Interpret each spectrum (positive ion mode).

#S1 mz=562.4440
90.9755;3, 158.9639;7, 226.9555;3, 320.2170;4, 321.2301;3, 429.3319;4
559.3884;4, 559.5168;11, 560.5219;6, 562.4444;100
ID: The ion is C32H61NNaO5+. Another ion of the same compound would help confirm this. RT = 10.5 min

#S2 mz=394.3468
90.9774;5, 134.0965;19 "C9H12N+", 226.9520;5, 394.3467;100 "C28H44N+ precursor"
ID: Tentatively DODPA, CC(C)(C)CC(C)(C)c1ccc(Nc2ccc(C(C)(C)CC(C)(C)C)cc2)cc1 or a related isomer (C28H43N, [M+H]+). Class: Benzene and substituted derivatives. (p = 0.59). RT = 10.3 min.
Possible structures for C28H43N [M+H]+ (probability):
- 0.46 DODPA, CC(C)(C)CC(C)(C)c1ccc(Nc2ccc(C(C)(C)CC(C)(C)C)cc2)cc1
- 0.54 other

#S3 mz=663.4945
128.0318;3 "C3H7NNaO3+", 334.2365;4 "C18H33NNaO3+", 421.2686;12 "C21H38N2NaO5+", 422.2746;3, 530.4512;1, 576.4619;16
577.4612;6 "C34H61N2O5+ (loss of C2H7NaO2)", 578.4722;1, 592.4961;2 "C36H66NO5+ (loss of H2NNaO2)", 594.5003;2 "C35H66N2O5+•", 601.4897;2, 645.4796;3
646.4930;4 "C36H67N2NaO6+•", 660.4819;3, 661.3686;2, 661.4529;2, 661.4883;2, 663.4924;100
ID: Tentatively Topostin D (D640), CCCCCCCCCCCCCC(CC(=O)NCC(=O)NC(CO)C(=O)O)OC(=O)CCCCCCCCCCCC(C)C or a related isomer (C36H68N2O7, [M+Na]+). Class: Carboxylic acids and derivatives. (p = 0.52). RT = 10.4 min.
Possible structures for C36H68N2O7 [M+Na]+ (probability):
- 0.30 CC(C)CCCCCCCCCCCC(=O)OC(CCCCCCCCCCC(C)C)CC(=O)NCC(=O)NC(CO)C(=O)O
- 0.11 Topostin D (D640), CCCCCCCCCCCCCC(CC(=O)NCC(=O)NC(CO)C(=O)O)OC(=O)CCCCCCCCCCCC(C)C
- 0.04 NAGlySer 15:0/16:0, CCCCCCCCCCCCCCC(=O)OC(CCCCCCCC)CCCCCCC(=O)NCC(=O)NC(CO)C(=O)O
- 0.03 CC(C)CCCCCCCCCCCC(CC(=O)NCC(=O)NC(CO)C(=O)O)OC(=O)CCCCCCCCCCC(C)C (in silico)
- 0.52 other

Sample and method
Organism: Kyphosus
MS platform: maXis
Preparation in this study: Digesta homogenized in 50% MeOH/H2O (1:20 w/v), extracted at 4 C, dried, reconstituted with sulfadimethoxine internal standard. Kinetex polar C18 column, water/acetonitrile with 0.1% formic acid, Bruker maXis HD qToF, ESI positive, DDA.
Material: gut digesta
Gut section: midgut 4
Extract: 50% MeOH/H2O
Method: polar C18, ESI positive, DDA, maXis HD
Dataset: Fishgut Samples from Kona June 2019
Tags: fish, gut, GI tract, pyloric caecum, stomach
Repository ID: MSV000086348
